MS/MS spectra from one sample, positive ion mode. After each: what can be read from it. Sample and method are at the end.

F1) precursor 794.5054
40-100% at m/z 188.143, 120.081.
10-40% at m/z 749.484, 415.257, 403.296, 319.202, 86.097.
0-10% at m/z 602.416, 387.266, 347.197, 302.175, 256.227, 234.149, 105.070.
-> Ion C44H68N5O8+, likely [M+NH4]+ of C44H64N4O8; structure open. Estimated probability 0.76. Retention 463 s.
Peak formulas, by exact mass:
- 749.484 C43H65N4O7+
- 602.416 C34H56N3O6+
- 403.296 C24H39N2O3+
- 387.266 C23H35N2O3+
- 347.197 C19H27N2O4+
- 319.202 C18H27N2O3+
- 302.175 C18H24NO3+
- 256.227 C15H30NO2+
- 234.149 C14H20NO2+
- 188.143 C13H18N+
- 120.081 C8H10N+
- 105.070 C8H9+
- 86.097 C5H12N+

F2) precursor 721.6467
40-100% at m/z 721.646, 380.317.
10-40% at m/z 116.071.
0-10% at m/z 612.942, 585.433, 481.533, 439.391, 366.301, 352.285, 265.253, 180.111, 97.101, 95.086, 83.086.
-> By mass alone: 116.071 C5H10NO2+, 97.101 C7H13+, 95.086 C7H11+, 83.086 C6H11+. Candidate ion formulas, none certain: C44H85N2O5+, score 0.31. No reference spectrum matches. Retention 474 s.

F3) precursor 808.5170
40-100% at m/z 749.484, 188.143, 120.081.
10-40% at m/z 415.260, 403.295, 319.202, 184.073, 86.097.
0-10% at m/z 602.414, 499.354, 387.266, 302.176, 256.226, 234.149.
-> By mass alone: 120.081 C8H10N+, 86.097 C5H12N+. No formula scored well. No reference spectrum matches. Retention 469 s.

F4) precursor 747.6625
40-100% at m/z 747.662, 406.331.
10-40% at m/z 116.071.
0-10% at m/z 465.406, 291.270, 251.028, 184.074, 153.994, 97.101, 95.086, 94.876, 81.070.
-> By mass alone: 116.071 C5H10NO2+, 97.101 C7H13+, 95.086 C7H11+, 81.070 C6H9+. Candidate ion formulas, none certain: C46H87N2O5+, score 0.41. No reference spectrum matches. Retention 490 s.

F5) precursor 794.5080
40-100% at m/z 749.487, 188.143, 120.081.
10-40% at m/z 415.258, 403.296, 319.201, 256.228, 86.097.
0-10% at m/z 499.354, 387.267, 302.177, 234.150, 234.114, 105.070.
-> Ion C44H68N5O8+, likely [M+NH4]+ of C44H64N4O8; structure open. Estimated probability 0.75. Retention 470 s.
Peak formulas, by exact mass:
- 749.487 C43H65N4O7+
- 499.354 C30H47N2O4+
- 415.258 C24H35N2O4+
- 403.296 C24H39N2O3+
- 319.201 C18H27N2O3+
- 256.228 C15H30NO2+
- 234.150 C14H20NO2+
- 188.143 C13H18N+
- 120.081 C8H10N+
- 105.070 C8H9+
- 86.097 C5H12N+

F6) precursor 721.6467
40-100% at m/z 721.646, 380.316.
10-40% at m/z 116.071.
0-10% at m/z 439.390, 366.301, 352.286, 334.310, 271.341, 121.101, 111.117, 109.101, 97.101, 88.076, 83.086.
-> By mass alone: 121.101 C9H13+, 116.071 C5H10NO2+, 97.101 C7H13+, 83.086 C6H11+. Candidate ion formulas, none certain: C44H85N2O5+, score 0.33. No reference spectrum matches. Retention 514 s.

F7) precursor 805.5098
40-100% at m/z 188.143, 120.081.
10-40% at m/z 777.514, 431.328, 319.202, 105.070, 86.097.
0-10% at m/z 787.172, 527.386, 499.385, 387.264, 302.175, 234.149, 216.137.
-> Tentative composition C46H69N4O8+. Estimated probability 0.64. Retention 513 s.
Peak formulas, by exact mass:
- 777.514 C45H69N4O7+
- 527.386 C32H51N2O4+
- 499.385 C26H51N4O5+
- 431.328 C26H43N2O3+
- 387.264 C23H35N2O3+
- 319.202 C18H27N2O3+
- 302.175 C18H24NO3+
- 234.149 C14H20NO2+
- 188.143 C13H18N+
- 120.081 C8H10N+
- 105.070 C8H9+
- 86.097 C5H12N+

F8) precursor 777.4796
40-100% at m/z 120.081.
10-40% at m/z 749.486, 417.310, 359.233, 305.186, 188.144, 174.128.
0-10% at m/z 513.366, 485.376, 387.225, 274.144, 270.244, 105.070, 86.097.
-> Tentative composition C44H65N4O8+. Estimated probability 0.60. Retention 482 s.
Peak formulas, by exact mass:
- 749.486 C43H65N4O7+
- 513.366 C26H49N4O6+
- 417.310 C25H41N2O3+
- 359.233 C21H31N2O3+
- 305.186 C17H25N2O3+
- 274.144 C16H20NO3+
- 188.144 C13H18N+
- 174.128 C12H16N+
- 120.081 C8H10N+
- 105.070 C8H9+
- 86.097 C5H12N+

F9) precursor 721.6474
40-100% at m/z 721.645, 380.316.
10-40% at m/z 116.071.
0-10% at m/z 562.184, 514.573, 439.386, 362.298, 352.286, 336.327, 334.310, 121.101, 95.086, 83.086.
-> By mass alone: 121.101 C9H13+, 116.071 C5H10NO2+, 95.086 C7H11+, 83.086 C6H11+. Candidate ion formulas, none certain: C44H85N2O5+, score 0.19. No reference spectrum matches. Retention 497 s.

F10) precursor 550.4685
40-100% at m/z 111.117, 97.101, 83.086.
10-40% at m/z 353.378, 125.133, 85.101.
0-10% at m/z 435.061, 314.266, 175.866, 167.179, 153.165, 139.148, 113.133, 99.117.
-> Ion C30H64NO7+, likely [M+NH4]+ of C30H60O7; structure open. Estimated probability 0.84. Retention 501 s.
Peak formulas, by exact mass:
- 353.378 C24H49O+
- 167.179 C12H23+
- 139.148 C10H19+
- 125.133 C9H17+
- 113.133 C8H17+
- 111.117 C8H15+
- 99.117 C7H15+
- 97.101 C7H13+
- 85.101 C6H13+
- 83.086 C6H11+

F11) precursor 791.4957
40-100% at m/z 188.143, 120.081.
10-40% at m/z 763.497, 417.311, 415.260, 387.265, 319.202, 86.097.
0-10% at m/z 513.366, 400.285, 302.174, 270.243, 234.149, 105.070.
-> Tentative composition C45H67N4O8+. Estimated probability 0.61. Retention 491 s.
Peak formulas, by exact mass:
- 763.497 C44H67N4O7+
- 417.311 C25H41N2O3+
- 415.260 C24H35N2O4+
- 400.285 C25H38NO3+
- 387.265 C23H35N2O3+
- 319.202 C18H27N2O3+
- 302.174 C18H24NO3+
- 270.243 C16H32NO2+
- 234.149 C14H20NO2+
- 188.143 C13H18N+
- 120.081 C8H10N+
- 105.070 C8H9+
- 86.097 C5H12N+

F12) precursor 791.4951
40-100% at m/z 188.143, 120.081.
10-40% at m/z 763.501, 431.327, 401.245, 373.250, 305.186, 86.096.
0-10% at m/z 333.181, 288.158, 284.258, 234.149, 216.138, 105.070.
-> Tentative composition C45H67N4O8+. Estimated probability 0.58. Retention 502 s.
Peak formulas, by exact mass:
- 763.501 C44H67N4O7+
- 431.327 C26H43N2O3+
- 401.245 C23H33N2O4+
- 373.250 C22H33N2O3+
- 333.181 C18H25N2O4+
- 305.186 C17H25N2O3+
- 284.258 C17H34NO2+
- 234.149 C14H20NO2+
- 216.138 C14H18NO+
- 188.143 C13H18N+
- 120.081 C8H10N+
- 105.070 C8H9+
- 86.096 C5H12N+

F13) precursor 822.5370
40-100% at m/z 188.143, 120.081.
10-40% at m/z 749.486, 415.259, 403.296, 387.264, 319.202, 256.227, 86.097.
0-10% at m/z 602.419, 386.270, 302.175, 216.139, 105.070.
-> By mass alone: 120.081 C8H10N+, 105.070 C8H9+, 86.097 C5H12N+. No formula scored well. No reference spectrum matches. Retention 468 s.

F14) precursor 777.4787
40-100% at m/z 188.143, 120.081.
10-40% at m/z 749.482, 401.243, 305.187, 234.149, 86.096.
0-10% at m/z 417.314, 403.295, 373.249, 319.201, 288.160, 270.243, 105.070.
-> Ion C44H65N4O8+, likely [M+H]+ of C44H64N4O8; structure open. A better scan would help confirm this. Estimated probability 0.71. Retention 477 s.
Peak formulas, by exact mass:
- 749.482 C43H65N4O7+
- 403.295 C24H39N2O3+
- 401.243 C23H33N2O4+
- 373.249 C22H33N2O3+
- 319.201 C18H27N2O3+
- 305.187 C17H25N2O3+
- 288.160 C17H22NO3+
- 270.243 C16H32NO2+
- 234.149 C14H20NO2+
- 188.143 C13H18N+
- 120.081 C8H10N+
- 105.070 C8H9+
- 86.096 C5H12N+

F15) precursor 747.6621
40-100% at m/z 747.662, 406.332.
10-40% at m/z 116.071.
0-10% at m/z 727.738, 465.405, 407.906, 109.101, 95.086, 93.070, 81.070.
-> By mass alone: 116.071 C5H10NO2+, 109.101 C8H13+, 95.086 C7H11+, 81.070 C6H9+. Candidate ion formulas, none certain: C46H87N2O5+, score 0.37. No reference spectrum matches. Retention 480 s.

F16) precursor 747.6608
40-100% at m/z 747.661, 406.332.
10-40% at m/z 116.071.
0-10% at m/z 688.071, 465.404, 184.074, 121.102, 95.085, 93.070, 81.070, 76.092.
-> By mass alone: 121.102 C9H13+, 116.071 C5H10NO2+, 95.085 C7H11+, 93.070 C7H9+, 81.070 C6H9+. Candidate ion formulas, none certain: C46H87N2O5+, score 0.47. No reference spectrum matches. Retention 464 s.

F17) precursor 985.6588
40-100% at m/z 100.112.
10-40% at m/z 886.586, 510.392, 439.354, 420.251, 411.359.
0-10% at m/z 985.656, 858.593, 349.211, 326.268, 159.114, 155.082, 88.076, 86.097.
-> Tentatively CCCCCCCCCCC1OC(=O)C(CC(C)C)N(C)C(=O)C(C(C)C)NC(=O)C(Cc2ccccc2)NC(=O)C(C(C)CC)OC(=O)C(C(C)OC)NC(=O)C(C)NC(=O)C(CC(C)C)NC1=O or a related isomer (C53H88N6O11, [M+H]+). Estimated probability 0.51. Retention 503 s.
Candidates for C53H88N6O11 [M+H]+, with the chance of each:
- CCCCCCCCCCC1OC(=O)C(CC(C)C)N(C)C(=O)C(C(C)C)NC(=O)C(Cc2ccccc2)NC(=O)C(C(C)CC)OC(=O)C(C(C)OC)NC(=O)C(C)NC(=O)C(CC(C)C)NC1=O, p=0.19
- none of these, p=0.81
Peak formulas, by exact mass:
- 985.656 C53H89N6O11+ precursor
- 886.586 C48H80N5O10+
- 858.593 C47H80N5O9+
- 411.359 C24H47N2O3+
- 155.082 C7H11N2O2+
- 100.112 C6H14N+
- 88.076 C4H10NO+
- 86.097 C5H12N+

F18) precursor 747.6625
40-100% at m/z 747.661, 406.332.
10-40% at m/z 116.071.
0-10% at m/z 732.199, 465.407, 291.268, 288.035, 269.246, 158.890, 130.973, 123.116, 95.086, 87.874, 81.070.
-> By mass alone: 123.116 C9H15+, 116.071 C5H10NO2+, 95.086 C7H11+, 81.070 C6H9+. Candidate ion formulas, none certain: C46H87N2O5+, score 0.35. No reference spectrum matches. Retention 469 s.

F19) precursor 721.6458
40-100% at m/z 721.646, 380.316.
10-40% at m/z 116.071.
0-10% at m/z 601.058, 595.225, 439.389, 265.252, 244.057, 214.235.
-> By mass alone: 116.071 C5H10NO2+. Candidate ion formulas, none certain: C44H85N2O5+, score 0.33. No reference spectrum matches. Retention 502 s.

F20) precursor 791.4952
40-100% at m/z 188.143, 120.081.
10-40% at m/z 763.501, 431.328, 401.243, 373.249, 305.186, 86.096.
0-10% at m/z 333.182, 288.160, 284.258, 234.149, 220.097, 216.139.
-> Tentative composition C45H67N4O8+. Estimated probability 0.58. Retention 507 s.
Peak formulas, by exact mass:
- 763.501 C44H67N4O7+
- 431.328 C26H43N2O3+
- 401.243 C23H33N2O4+
- 373.249 C22H33N2O3+
- 333.182 C18H25N2O4+
- 305.186 C17H25N2O3+
- 288.160 C17H22NO3+
- 284.258 C17H34NO2+
- 234.149 C14H20NO2+
- 220.097 C12H14NO3+
- 216.139 C14H18NO+
- 188.143 C13H18N+
- 120.081 C8H10N+
- 86.096 C5H12N+

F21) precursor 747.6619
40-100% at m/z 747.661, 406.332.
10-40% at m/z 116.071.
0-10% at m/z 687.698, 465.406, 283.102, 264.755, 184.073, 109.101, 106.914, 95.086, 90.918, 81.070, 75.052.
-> Candidate ion formulas, none certain: C46H87N2O5+, score 0.51. If C46H87N2O5+: peaks explained: 465.406 C28H53N2O3+, 406.332 C25H44NO3+, 116.071 C5H10NO2+, 109.101 C8H13+, 95.086 C7H11+, 81.070 C6H9+. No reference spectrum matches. Retention 506 s.

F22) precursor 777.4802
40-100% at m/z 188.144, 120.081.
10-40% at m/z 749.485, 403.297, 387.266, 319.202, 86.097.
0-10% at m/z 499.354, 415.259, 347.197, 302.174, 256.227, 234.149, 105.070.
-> Ion C44H65N4O8+, likely [M+H]+ of C44H64N4O8; structure open. Class: Peptidomimetics. Estimated probability 0.81. Retention 470 s.
Peak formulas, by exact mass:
- 749.485 C43H65N4O7+
- 499.354 C30H47N2O4+
- 415.259 C24H35N2O4+
- 403.297 C24H39N2O3+
- 387.266 C23H35N2O3+
- 347.197 C19H27N2O4+
- 319.202 C18H27N2O3+
- 302.174 C18H24NO3+
- 256.227 C15H30NO2+
- 234.149 C14H20NO2+
- 188.144 C13H18N+
- 120.081 C8H10N+
- 105.070 C8H9+
- 86.097 C5H12N+

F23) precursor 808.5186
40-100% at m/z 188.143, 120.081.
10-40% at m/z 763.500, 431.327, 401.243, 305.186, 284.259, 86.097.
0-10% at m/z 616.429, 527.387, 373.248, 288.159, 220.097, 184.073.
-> Tentative composition C45H70N5O8+. Estimated probability 0.70. Retention 506 s.
Peak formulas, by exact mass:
- 763.500 C44H67N4O7+
- 431.327 C26H43N2O3+
- 401.243 C23H33N2O4+
- 373.248 C22H33N2O3+
- 305.186 C17H25N2O3+
- 288.159 C17H22NO3+
- 284.259 C17H34NO2+
- 220.097 C12H14NO3+
- 188.143 C13H18N+
- 120.081 C8H10N+
- 86.097 C5H12N+

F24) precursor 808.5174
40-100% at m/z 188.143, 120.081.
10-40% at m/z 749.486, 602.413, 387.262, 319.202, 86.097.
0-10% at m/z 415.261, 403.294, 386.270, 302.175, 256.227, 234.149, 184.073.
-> A weak lead: PS 38:6, C44H74NO10P, [M+H]+. A better scan would help confirm this. Estimated probability 0.59. Retention 464 s.
Peak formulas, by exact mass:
- 415.261 C22H40O5P+
- 386.270 C24H36NO3+
- 319.202 C16H32O4P+
- 302.175 C18H24NO3+
- 256.227 C15H30NO2+
- 234.149 C14H20NO2+
- 188.143 C13H18N+
- 184.073 C5H15NO4P+
- 120.081 C8H10N+
- 86.097 C5H12N+

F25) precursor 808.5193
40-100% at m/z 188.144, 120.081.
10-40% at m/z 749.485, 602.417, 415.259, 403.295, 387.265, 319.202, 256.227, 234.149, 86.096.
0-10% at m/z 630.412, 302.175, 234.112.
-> By mass alone: 120.081 C8H10N+, 86.096 C5H12N+. No formula scored well. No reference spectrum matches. Retention 467 s.

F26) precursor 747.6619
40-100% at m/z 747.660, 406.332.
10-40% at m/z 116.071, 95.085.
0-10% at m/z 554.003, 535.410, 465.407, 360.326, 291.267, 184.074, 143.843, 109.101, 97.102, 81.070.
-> By mass alone: 116.071 C5H10NO2+, 109.101 C8H13+, 95.085 C7H11+, 81.070 C6H9+. Candidate ion formulas, none certain: C46H87N2O5+, score 0.25. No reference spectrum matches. Retention 511 s.

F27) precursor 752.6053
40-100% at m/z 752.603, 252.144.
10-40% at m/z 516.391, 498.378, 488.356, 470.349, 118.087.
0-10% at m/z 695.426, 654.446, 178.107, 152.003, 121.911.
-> Candidate ion formulas, none certain: C44H82NO8+, score 0.63. Top candidate: [M+H]+ of C44H81NO8. If C44H82NO8+: assigned ions: 516.391 C28H54NO7+, 498.378 C28H52NO6+, 488.356 C26H50NO7+, 470.349 C26H48NO6+, 252.144 C10H22NO6+, 178.107 C7H16NO4+, 118.087 C5H12NO2+. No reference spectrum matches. Retention 513 s.

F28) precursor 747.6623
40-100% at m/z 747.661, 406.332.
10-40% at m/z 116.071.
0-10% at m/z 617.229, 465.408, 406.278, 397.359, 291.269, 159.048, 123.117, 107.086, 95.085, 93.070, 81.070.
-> By mass alone: 123.117 C9H15+, 116.071 C5H10NO2+, 95.085 C7H11+, 81.070 C6H9+. No formula scored well. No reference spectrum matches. Retention 495 s.

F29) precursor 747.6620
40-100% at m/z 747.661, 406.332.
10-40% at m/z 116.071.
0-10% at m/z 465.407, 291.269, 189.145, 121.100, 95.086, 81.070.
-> By mass alone: 121.100 C9H13+, 116.071 C5H10NO2+, 95.086 C7H11+, 81.070 C6H9+. Candidate ion formulas, none certain: C46H87N2O5+, score 0.48. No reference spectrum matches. Retention 485 s.

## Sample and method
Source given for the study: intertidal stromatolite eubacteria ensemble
Instrument: Q Exactive
Preparation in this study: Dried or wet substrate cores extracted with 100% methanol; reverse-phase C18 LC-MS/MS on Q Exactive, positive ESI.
Time: day 2
Core depth: bottom
Setting: Middle of pool
Material: stromatolite substrate core
Extract: methanol (100%)
Method: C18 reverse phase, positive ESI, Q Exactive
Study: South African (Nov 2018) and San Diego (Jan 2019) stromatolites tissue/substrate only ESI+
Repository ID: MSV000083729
